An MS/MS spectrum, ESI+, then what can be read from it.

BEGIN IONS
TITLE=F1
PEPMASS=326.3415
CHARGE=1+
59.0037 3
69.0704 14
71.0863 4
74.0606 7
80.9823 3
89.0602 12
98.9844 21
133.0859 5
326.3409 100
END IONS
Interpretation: The ion is C21H44NO+. This scan alone may not settle the call. RT = 9.5 min

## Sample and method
Mass spectrometer: Q-Exactive MS
Study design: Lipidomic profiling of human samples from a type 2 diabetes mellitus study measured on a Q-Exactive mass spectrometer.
Run type: pooled QC
Project: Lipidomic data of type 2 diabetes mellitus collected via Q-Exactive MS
